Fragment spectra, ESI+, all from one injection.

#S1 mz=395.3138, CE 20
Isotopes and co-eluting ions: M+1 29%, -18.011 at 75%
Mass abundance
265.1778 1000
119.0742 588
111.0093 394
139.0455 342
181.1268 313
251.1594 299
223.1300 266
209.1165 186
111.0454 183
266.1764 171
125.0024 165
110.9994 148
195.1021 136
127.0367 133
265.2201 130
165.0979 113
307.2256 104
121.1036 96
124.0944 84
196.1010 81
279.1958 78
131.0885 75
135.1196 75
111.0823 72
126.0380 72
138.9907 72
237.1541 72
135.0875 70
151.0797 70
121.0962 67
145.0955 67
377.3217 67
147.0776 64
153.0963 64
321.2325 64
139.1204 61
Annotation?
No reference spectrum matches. No formula scored well. By mass alone: 121.0962 C4H13N2O2+. RT = 138 s

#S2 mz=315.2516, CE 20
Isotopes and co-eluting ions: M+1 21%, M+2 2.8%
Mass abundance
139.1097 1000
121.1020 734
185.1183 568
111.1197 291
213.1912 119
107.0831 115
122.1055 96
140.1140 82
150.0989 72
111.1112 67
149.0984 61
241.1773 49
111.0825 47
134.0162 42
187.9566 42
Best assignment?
Ion formula C18H35O4+; adduct and structure open. A better scan would help confirm this. Some main peaks are unassigned, so the spectrum may be mixed. RT = 139 s

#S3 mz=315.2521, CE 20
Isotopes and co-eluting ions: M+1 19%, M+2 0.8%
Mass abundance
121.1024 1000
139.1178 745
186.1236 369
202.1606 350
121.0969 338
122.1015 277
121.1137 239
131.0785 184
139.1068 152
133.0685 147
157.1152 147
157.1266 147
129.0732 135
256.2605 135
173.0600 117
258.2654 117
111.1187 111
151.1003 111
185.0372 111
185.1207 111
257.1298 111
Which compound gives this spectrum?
Ion formula C18H35O4+; adduct and structure open. A better scan would help confirm this. Some main peaks are unassigned, so the spectrum may be mixed. RT = 139 s

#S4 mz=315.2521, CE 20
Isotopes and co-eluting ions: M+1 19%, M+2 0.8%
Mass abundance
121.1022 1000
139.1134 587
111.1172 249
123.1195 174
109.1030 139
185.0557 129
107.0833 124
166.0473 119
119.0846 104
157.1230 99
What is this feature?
C18H35O4+; most likely C18H34O4 as [M+H]+. No structure assigned. Likely class: Fatty Acyls. Confidence 0.89. RT = 140 s.
Possible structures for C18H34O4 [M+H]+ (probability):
  Dibutyl sebacate, CCCCOC(=O)CCCCCCCCC(=O)OCCCC (0.30)
  other (0.70)
Peak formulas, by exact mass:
  157.1230 = C9H17O2+
  121.1022 = C9H13+
  119.0846 = C9H11+
  111.1172 = C8H15+

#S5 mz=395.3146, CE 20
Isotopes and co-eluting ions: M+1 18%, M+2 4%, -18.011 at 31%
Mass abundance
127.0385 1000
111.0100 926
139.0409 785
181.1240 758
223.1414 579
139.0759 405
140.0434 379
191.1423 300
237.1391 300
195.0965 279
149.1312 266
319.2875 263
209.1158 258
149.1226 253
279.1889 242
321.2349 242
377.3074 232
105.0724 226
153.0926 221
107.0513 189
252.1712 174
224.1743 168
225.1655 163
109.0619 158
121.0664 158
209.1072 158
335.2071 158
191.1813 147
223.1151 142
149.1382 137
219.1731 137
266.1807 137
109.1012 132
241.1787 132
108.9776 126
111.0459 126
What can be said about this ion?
Best ion formula, uncertain: C24H43O4+. Some main peaks are unassigned, so the spectrum may be mixed. RT = 141 s

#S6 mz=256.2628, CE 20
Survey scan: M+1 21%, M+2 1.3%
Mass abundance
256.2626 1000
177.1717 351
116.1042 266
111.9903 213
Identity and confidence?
Ion formula C16H34NO+; adduct and structure open. A better scan would help confirm this. RT = 142 s

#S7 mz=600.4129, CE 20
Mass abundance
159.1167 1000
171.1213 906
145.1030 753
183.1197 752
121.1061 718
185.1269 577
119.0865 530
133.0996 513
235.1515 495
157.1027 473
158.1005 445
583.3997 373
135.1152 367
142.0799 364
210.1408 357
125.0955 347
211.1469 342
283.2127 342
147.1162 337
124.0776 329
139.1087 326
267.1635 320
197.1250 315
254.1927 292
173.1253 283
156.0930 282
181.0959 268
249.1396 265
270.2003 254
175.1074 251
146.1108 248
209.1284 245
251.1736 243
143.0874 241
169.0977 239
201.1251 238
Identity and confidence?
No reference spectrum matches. No formula scored well. By mass alone: 159.1167 C12H15+, 119.0865 C9H11+. RT = 143 s

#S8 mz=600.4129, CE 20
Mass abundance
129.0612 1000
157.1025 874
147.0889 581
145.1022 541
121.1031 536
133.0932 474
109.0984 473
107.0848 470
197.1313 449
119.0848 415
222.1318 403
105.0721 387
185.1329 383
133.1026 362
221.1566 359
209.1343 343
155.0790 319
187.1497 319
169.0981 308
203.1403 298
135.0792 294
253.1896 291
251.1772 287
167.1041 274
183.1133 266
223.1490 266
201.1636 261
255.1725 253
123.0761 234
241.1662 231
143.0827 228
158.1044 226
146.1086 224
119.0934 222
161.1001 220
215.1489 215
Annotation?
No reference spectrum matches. No formula scored well. By mass alone: 145.1022 C11H13+. RT = 143 s

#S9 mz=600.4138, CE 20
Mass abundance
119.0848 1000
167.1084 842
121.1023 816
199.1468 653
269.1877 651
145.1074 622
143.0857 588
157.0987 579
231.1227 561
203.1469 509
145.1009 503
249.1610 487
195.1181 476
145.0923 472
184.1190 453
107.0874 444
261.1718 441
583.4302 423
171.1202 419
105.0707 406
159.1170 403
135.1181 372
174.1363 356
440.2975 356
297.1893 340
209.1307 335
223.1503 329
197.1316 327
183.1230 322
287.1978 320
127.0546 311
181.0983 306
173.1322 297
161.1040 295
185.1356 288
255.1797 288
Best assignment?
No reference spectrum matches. No formula scored well. By mass alone: 173.1322 C13H17+, 159.1170 C12H15+, 145.1074 C5H13N4O+, 145.1009 C11H13+, 143.0857 C11H11+, 127.0546 C10H7+, 121.1023 C9H13+, 105.0707 C8H9+. RT = 144 s

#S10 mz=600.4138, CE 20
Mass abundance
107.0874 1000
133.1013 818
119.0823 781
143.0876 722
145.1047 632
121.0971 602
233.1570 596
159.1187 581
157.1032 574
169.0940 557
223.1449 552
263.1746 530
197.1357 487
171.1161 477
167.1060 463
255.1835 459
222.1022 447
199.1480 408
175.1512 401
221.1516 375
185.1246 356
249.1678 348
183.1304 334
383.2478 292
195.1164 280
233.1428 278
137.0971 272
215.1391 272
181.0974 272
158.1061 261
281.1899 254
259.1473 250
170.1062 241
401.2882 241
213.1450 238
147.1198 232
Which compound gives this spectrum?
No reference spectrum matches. No formula scored well. By mass alone: 137.0971 C9H13O+, 133.1013 C10H13+. RT = 144 s

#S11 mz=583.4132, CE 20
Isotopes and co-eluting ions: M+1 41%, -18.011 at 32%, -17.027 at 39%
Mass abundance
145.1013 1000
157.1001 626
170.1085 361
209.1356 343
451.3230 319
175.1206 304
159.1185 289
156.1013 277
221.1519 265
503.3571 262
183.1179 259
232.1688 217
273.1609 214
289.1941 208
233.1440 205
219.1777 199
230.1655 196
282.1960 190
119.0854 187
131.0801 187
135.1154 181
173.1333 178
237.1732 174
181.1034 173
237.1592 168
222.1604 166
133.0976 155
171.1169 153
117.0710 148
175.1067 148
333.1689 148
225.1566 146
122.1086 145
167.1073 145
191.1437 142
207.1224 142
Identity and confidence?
Best ion formula, uncertain: C40H55O3+. A better scan would help confirm this. RT = 144 s

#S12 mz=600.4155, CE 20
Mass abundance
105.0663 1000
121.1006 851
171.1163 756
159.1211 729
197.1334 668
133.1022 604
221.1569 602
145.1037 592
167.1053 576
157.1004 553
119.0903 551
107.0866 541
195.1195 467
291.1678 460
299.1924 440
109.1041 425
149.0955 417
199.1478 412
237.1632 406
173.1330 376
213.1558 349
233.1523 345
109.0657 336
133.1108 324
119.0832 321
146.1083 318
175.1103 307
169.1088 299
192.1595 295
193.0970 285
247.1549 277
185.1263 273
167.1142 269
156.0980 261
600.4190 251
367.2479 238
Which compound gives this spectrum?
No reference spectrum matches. No formula scored well. By mass alone: 173.1330 C13H17+, 133.1022 C10H13+, 121.1006 C9H13+, 109.0657 C7H9O+, 107.0866 C8H11+. RT = 145 s

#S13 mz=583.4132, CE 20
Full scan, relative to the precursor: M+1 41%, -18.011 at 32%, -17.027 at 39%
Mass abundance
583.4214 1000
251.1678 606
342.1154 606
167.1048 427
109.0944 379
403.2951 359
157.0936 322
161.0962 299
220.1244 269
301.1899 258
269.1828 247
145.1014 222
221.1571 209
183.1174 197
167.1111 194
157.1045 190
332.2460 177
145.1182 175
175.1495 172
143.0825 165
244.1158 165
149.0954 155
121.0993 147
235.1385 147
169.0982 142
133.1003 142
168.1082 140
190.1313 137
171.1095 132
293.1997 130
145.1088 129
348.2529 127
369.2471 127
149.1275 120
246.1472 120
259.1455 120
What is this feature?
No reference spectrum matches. No formula scored well. By mass alone: 149.1275 C6H17N2O2+, 145.1014 C11H13+. RT = 145 s

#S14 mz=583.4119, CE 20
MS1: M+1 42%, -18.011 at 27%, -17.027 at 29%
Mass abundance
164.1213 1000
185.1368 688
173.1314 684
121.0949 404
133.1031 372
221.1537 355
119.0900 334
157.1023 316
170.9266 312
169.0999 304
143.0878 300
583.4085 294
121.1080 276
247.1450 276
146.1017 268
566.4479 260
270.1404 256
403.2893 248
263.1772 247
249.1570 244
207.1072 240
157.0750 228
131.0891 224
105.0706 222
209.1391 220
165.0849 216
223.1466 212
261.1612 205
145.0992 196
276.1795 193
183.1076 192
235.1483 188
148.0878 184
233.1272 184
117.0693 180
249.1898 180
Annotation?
Best ion formula, uncertain: C40H55O3+. A better scan would help confirm this. Some main peaks are unassigned, so the spectrum may be mixed. RT = 145 s

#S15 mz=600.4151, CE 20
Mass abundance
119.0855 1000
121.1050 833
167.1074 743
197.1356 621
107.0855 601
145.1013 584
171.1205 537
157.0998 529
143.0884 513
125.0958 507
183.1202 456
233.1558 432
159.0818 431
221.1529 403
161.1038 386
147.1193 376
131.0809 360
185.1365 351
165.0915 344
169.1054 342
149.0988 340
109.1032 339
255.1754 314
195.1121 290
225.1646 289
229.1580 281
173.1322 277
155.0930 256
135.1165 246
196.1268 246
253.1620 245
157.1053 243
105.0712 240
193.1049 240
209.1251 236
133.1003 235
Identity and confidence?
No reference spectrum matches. No formula scored well. By mass alone: 173.1322 C13H17+, 145.1013 C11H13+, 135.1165 C10H15+, 131.0809 C5H11N2O2+, 119.0855 C9H11+, 107.0855 C8H11+. RT = 145 s

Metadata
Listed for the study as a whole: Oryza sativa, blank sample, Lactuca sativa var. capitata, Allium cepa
Acquired on: Waters Xevo G2 Q-Tof
Sample metadata: tissue: leaf, stem; growth med: soil (promix and vermiculite); cultivar: Good smile; organism: Helianthus annuus
Project: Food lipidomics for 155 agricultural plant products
